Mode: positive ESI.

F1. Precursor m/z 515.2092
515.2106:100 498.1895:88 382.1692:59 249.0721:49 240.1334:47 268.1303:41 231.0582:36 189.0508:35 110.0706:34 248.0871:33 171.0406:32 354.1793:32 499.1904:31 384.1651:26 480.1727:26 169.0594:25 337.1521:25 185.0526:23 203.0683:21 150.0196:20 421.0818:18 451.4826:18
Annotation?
Mass differences fit H2O + NH3 to 480.1727. Fragments with one fitting formula: 171.0406 C6H7N2O4+. RT = 124 s

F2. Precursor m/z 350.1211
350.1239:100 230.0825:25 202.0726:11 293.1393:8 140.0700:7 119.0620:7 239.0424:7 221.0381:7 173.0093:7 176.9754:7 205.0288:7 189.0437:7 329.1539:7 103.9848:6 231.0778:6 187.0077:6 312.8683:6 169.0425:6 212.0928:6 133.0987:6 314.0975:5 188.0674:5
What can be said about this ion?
Mass differences fit C6H10O5 to 188.0674. RT = 94 s

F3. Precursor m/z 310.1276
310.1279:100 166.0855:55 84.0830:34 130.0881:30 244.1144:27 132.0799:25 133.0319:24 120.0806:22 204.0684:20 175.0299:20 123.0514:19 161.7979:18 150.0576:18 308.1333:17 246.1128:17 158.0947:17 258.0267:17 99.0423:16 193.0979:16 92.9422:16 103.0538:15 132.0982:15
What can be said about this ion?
Fragments with one fitting formula: 120.0806 C8H10N+, 103.0538 C8H7+. Possible markers: 120.0806 (phenylalanine immonium). RT = 42 s

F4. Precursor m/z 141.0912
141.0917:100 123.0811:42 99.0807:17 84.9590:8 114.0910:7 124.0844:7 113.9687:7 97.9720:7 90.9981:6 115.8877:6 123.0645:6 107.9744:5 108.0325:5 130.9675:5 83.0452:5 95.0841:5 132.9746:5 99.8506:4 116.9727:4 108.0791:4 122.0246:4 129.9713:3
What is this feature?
Composition C8H13O2+; not identified further. RT = 134 s

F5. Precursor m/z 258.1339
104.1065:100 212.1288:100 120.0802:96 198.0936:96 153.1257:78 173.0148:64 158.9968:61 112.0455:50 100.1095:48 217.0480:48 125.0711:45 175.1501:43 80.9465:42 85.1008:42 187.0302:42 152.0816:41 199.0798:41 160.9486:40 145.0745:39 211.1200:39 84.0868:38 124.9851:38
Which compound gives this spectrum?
Mass differences fit CH2O2 to 212.1288. Fragments with one fitting formula: 152.0816 C7H10N3O+, 125.0711 C6H9N2O+, 120.0802 C8H10N+, 104.1065 C5H14NO+, 85.1008 C6H13+. Possible markers: 120.0802 (phenylalanine immonium), 104.1065 (choline). RT = 46 s

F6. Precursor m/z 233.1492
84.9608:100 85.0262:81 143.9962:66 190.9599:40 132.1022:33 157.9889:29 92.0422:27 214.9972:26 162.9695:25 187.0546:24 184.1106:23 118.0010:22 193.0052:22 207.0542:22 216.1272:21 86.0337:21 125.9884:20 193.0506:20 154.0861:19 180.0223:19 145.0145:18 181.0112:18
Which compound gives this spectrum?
Fragments with one fitting formula: 132.1022 C6H14NO2+. RT = 99 s

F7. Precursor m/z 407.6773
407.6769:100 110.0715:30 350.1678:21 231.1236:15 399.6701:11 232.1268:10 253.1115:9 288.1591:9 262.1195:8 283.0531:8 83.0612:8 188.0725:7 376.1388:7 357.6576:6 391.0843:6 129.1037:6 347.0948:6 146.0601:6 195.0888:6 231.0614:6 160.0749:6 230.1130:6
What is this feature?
Fragments with one fitting formula: 110.0715 C5H8N3+. Possible markers: 110.0715 (histidine immonium). RT = 130 s

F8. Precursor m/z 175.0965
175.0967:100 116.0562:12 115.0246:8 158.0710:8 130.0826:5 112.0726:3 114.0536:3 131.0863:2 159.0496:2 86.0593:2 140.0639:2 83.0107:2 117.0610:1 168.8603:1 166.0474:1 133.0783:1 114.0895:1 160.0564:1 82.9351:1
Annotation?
Mass differences fit NH3 to 158.0710. Fragments with one fitting formula: 158.0710 C9H8N3+. RT = 16 s

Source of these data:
Source: Homo sapiens
Acquired on: maXis 4G
Preparation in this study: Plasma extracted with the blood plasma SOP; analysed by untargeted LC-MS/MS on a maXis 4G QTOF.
Material: blood plasma
Clinical group: healthy
Title: Nobel twin study blood plasma
Repository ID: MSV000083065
